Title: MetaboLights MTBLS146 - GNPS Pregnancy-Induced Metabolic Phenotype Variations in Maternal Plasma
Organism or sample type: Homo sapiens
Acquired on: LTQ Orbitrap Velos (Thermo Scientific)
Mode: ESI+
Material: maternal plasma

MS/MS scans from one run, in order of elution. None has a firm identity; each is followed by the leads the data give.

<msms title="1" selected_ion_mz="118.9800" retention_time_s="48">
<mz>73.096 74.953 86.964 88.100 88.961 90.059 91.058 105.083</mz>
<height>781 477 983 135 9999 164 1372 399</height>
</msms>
Likely inorganic or metal-containing ion. This scan alone may not settle the call.

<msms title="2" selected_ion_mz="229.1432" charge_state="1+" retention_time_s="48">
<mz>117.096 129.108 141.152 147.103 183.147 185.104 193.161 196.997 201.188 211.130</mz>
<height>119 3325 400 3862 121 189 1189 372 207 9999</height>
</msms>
Tentative composition C12H21O4+. This scan alone may not settle the call.

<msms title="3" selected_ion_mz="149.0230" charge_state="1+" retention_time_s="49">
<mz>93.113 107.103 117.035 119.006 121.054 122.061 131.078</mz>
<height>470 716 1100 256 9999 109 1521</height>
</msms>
Tentative composition C8H5O3+. This scan alone may not settle the call. Some main peaks are unassigned, so the spectrum may be mixed.

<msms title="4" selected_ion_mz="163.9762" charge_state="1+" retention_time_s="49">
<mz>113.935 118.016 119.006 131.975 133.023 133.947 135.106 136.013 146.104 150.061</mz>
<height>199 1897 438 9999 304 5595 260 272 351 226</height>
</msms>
Likely inorganic or metal-containing ion. This scan alone may not settle the call.

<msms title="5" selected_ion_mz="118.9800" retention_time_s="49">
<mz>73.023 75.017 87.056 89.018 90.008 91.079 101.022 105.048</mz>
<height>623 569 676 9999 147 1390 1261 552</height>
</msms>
Likely inorganic or metal-containing ion. This scan alone may not settle the call.

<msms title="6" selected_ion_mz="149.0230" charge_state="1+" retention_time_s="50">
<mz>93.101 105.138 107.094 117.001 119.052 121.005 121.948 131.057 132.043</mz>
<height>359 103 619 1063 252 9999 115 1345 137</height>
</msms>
Tentative composition C8H5O3+. This scan alone may not settle the call. Some main peaks are unassigned, so the spectrum may be mixed.

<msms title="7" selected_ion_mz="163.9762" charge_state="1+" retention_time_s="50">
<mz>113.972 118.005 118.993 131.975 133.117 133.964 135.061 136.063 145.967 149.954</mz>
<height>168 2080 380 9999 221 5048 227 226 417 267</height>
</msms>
Likely inorganic or metal-containing ion. This scan alone may not settle the call.

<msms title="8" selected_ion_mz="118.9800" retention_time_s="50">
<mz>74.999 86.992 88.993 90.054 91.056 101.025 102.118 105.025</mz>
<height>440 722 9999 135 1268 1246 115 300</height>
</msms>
Likely inorganic or metal-containing ion. This scan alone may not settle the call.

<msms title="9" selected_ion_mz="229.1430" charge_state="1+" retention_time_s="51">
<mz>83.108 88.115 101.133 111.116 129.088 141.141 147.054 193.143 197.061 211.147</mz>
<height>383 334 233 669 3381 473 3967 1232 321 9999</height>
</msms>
Tentative composition C12H21O4+. This scan alone may not settle the call. Some main peaks are unassigned, so the spectrum may be mixed.

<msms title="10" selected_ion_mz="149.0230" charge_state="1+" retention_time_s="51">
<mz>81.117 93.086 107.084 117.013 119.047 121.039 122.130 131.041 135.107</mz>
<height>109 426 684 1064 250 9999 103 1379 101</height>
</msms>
Tentative composition C8H5O3+. This scan alone may not settle the call. Some main peaks are unassigned, so the spectrum may be mixed.

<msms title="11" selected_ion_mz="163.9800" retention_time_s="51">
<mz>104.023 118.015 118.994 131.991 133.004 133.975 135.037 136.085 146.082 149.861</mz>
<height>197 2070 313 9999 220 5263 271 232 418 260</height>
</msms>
Probably not a sample metabolite as such: chromium adduct ion, CrC5H6NO2+. This scan alone may not settle the call.

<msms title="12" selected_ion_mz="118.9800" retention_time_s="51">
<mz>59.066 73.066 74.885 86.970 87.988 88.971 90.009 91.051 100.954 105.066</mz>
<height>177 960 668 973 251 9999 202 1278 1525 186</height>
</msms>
Likely inorganic or metal-containing ion. This scan alone may not settle the call.

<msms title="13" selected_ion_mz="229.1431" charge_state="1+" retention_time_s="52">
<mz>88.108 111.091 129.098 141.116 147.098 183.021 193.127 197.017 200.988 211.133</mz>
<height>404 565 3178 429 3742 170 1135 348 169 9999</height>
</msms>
Tentative composition C12H21O4+. This scan alone may not settle the call.
Peak formulas, by exact mass: m/z 211.133 C12H19O3+

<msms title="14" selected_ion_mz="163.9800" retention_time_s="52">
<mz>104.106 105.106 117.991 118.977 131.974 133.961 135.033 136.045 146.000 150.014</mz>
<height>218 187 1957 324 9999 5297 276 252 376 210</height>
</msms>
Likely inorganic or metal-containing ion. This scan alone may not settle the call.

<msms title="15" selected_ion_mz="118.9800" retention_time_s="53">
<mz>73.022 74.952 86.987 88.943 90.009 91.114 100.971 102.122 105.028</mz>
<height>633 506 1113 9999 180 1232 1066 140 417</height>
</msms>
Likely inorganic or metal-containing ion. This scan alone may not settle the call.
